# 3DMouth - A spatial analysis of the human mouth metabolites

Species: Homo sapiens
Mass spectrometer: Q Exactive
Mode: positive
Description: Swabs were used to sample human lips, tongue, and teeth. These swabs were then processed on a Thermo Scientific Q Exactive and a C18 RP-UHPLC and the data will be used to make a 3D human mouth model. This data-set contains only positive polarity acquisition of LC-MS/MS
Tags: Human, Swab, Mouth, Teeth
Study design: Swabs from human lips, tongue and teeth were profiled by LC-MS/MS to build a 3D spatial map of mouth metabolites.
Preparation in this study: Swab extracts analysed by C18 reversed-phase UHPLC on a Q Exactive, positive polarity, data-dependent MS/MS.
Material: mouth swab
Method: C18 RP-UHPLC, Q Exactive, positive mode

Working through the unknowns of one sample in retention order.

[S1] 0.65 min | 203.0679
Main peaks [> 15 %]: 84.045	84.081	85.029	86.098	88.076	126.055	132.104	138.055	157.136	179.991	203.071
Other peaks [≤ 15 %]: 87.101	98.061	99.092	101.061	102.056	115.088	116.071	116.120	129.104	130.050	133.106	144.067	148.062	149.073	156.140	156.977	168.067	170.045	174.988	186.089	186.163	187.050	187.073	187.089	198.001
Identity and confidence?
Fragments with one fitting formula: 130.050 C5H8NO3+, 126.055 C6H8NO2+, 116.071 C5H10NO2+, 99.092 C5H11N2+, 88.076 C4H10NO+, 85.029 C4H5O2+, 84.081 C5H10N+, 84.045 C4H6NO+. Commonly read as 84.081 (lysine or pipecolate immonium), 84.045 (glutamate or glutamine fragment), though other structures fit.

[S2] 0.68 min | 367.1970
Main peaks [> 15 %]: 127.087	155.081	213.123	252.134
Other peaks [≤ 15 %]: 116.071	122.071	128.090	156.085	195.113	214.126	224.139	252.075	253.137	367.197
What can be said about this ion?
Tentatively NCC(=O)N1CCCC1C(=O)N1CCCC1C(=O)N1CCCC1C(=O)O or a related isomer (C17H26N4O5, [M+H]+). Likely class: Polypeptides.
Structure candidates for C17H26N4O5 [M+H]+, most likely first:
63% NCC(=O)N1CCCC1C(=O)N1CCCC1C(=O)N1CCCC1C(=O)O
37% not listed
Peaks:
367.197: C17H27N4O5+ (precursor)
252.134: C12H18N3O3+
213.123: C10H17N2O3+
127.087: C6H11N2O+
116.071: C5H10NO2+

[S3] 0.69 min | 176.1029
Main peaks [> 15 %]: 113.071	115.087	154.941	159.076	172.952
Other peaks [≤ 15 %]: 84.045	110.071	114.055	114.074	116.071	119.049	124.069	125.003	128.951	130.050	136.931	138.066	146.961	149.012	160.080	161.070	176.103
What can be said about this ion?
Ion formula C6H14N3O3+; adduct and structure open. Likely class: Carboxylic acids and derivatives.
Peaks:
176.103: C6H14N3O3+ (precursor)
159.076: C6H11N2O3+ loss of NH3
116.071: C5H10NO2+ loss of CH4N2O
115.087: C5H11N2O+ loss of CH3NO2
114.055: C5H8NO2+ loss of CH6N2O
113.071: C5H9N2O+ loss of CH5NO2
110.071: C5H8N3+ loss of CH6O3
84.045: C4H6NO+ loss of C2H8N2O2

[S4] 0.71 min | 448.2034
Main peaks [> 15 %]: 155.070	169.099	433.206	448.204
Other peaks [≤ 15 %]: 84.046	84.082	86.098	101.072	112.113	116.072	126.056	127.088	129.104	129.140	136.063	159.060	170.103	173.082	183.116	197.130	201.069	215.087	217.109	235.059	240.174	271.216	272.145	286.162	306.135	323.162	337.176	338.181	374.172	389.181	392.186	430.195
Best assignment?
Mass differences fit H2O to 430.195.

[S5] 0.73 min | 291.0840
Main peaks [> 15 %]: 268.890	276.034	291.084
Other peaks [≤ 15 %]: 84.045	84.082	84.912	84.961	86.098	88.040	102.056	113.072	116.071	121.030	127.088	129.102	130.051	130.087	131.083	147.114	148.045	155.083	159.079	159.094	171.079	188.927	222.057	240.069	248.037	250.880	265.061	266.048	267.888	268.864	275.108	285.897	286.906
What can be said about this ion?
Fragments with one fitting formula: 129.102 C6H13N2O+, 116.071 C5H10NO2+, 84.082 C5H10N+, 84.045 C4H6NO+.

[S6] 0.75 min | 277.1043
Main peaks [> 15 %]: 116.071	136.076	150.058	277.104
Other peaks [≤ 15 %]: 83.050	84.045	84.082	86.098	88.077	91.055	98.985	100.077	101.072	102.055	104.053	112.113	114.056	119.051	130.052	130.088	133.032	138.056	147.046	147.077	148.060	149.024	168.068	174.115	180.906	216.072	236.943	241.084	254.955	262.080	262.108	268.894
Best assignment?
Ion formula C10H22KO6+; adduct and structure open. Another ion of the same compound would help confirm this.

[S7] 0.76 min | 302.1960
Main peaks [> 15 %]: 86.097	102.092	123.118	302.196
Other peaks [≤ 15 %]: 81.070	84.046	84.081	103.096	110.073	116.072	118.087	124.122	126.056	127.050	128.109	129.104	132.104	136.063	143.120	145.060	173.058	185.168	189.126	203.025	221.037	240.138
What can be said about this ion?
Likely formula C15H27NO5 ([M+H]+, ion C15H28NO5+). This scan alone may not settle the call.
Structure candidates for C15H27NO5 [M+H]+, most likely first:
42% CC1(C)CC(O)CC(C)(C)N1CCOC(=O)CCC(=O)O
58% not listed
Peaks:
302.196: C15H28NO5+ (precursor)
102.092: C5H12NO+
86.097: C5H12N+
84.081: C5H10N+
81.070: C6H9+

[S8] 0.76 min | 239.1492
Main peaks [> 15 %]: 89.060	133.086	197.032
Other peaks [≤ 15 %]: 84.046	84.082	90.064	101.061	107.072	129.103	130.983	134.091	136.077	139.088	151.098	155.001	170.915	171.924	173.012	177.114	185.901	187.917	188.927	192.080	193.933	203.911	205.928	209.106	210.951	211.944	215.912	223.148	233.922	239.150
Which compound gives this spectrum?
Likely formula C10H22O6 ([M+H]+, ion C10H23O6+).
Structure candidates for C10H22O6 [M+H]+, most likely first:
43% pentaethylene glycol, OCCOCCOCCOCCOCCO
57% not listed
Peaks:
239.150: C10H23O6+ (precursor)
133.086: C6H13O3+
89.060: C4H9O2+
